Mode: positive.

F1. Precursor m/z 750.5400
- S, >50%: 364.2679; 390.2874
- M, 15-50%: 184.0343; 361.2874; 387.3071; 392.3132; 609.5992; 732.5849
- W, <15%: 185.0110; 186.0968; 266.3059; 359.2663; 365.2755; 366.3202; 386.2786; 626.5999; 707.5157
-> Tentative composition C43H77NO7P+. This scan alone may not settle the call. Observed at 56.0 min.

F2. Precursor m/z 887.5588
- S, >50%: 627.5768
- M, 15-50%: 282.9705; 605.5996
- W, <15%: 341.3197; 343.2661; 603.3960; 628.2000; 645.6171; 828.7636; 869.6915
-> Tentative composition C47H84O13P+. This scan alone may not settle the call. Observed at 56.2 min.

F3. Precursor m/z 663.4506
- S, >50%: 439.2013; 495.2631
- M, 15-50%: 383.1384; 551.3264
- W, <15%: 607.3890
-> Likely Tris(2,4-di-tert-butylphenyl)phosphate, CC(C)(C)c1ccc(OP(=O)(Oc2ccc(C(C)(C)C)cc2C(C)(C)C)Oc2ccc(C(C)(C)C)cc2C(C)(C)C)c(C(C)(C)C)c1 or a close isomer (C42H63O4P, [M+H]+). Class: Organic phosphoric acids and derivatives. Observed at 56.3 min.
Chance of each structure for C42H63O4P [M+H]+: 43% Tris(2,4-di-tert-butylphenyl)phosphate, CC(C)(C)c1ccc(OP(=O)(Oc2ccc(C(C)(C)C)cc2C(C)(C)C)Oc2ccc(C(C)(C)C)cc2C(C)(C)C)c(C(C)(C)C)c1 | 3% tris(3,5-ditert-butylphenyl) phosphate, CC(C)(C)c1cc(OP(=O)(Oc2cc(C(C)(C)C)cc(C(C)(C)C)c2)Oc2cc(C(C)(C)C)cc(C(C)(C)C)c2)cc(C(C)(C)C)c1 | 54% none of these
Fragment ions: 383.1384 = C22H24O4P+ | 439.2013 = C26H32O4P+ | 495.2631 = C30H40O4P+ (loss of C12H24) | 551.3264 = C34H48O4P+ (loss of C8H16)

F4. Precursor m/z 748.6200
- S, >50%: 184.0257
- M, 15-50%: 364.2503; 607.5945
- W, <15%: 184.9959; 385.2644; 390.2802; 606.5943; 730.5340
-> Tentative composition C42H87NO7P+. This scan alone may not settle the call. Observed at 56.3 min.

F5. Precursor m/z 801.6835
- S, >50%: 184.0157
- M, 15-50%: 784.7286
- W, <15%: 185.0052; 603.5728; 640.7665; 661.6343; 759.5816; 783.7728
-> Likely the lipid PE-Cer 44:1;O2 (C46H93N2O6P, [M+H]+). This scan alone may not settle the call. Observed at 56.4 min.
Fragment ions: 184.0157 = C7H7NO3P+ | 661.6343 = C39H86N2O3P+ (loss of C7H8O3)

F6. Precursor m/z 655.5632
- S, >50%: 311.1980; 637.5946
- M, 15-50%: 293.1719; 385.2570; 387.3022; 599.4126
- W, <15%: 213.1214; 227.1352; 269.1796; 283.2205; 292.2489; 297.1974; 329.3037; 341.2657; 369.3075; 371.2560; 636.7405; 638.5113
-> The ion is C43H75O4+. This scan alone may not settle the call. Observed at 56.4 min.

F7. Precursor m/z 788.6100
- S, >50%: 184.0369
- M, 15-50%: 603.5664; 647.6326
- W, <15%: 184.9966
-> Tentative composition C44H87NO8P+. This scan alone may not settle the call. Observed at 56.5 min.
Fragment ions: 184.0369 = C4H11NO5P+ | 603.5664 = C40H75O3+ (loss of C4H12NO5P) | 647.6326 = C43H83O3+ (loss of CH4NO5P)

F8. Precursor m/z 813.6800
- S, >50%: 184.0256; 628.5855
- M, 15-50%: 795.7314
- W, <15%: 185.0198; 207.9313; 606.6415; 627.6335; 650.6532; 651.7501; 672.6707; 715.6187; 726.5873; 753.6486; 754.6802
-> Tentative composition C47H94N2O6P+. This scan alone may not settle the call. Observed at 56.6 min.

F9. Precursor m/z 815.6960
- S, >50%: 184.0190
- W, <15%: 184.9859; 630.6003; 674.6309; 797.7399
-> Tentative composition C47H96N2O6P+. This scan alone may not settle the call. Observed at 56.7 min.

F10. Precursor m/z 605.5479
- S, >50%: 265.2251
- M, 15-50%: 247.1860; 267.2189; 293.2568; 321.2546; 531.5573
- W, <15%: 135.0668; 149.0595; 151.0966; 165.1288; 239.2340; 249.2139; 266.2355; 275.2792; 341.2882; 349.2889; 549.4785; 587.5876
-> The ion is C39H73O4+. This scan alone may not settle the call. Observed at 56.7 min.

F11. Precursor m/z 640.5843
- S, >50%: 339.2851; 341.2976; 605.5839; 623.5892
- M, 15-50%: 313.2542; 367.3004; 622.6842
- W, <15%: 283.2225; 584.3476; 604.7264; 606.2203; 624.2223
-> The ion is C39H78NO5+. Much of the strong signal is not assigned to this ion. Observed at 56.8 min.

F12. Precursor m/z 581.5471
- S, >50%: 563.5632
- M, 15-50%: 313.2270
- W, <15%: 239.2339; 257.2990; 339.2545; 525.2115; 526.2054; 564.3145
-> Tentative composition C37H73O4+. This scan alone may not settle the call. Much of the strong signal is not assigned to this ion. Observed at 56.9 min.

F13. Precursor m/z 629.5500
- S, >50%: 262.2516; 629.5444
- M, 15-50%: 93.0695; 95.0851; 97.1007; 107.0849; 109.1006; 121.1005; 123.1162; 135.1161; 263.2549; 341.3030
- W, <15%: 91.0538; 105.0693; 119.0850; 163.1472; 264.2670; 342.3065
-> Low-mass fragments fit 163.1472 C12H19+, 135.1161 C10H15+, 123.1162 C9H15+, 121.1005 C9H13+, 119.0850 C9H11+, 109.1006 C8H13+, 107.0849 C8H11+, 105.0693 C8H9+, 97.1007 C7H13+, 95.0851 C7H11+, 93.0695 C7H9+, 91.0538 C7H7+. Formula: undetermined. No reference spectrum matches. Observed at 56.9 min.

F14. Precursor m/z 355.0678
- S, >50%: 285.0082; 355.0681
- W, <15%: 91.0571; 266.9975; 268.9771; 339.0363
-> Reads as siloxane background ion. Observed at 56.9 min.

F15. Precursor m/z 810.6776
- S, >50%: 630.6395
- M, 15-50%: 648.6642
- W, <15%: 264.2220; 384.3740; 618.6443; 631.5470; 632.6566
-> The ion is C48H92NO8+. This scan alone may not settle the call. Observed at 57.1 min.

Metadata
Species: Homo sapiens
Instrument: LTQ Orbitrap Velos
Preparation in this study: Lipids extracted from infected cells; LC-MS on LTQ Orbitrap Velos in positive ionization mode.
Dose: MOI 5
Method: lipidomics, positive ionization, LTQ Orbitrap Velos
Strain: 2B4
Material: cells
Treatment: icSARS-CoV infection
Time: 12 h post-infection
Dataset: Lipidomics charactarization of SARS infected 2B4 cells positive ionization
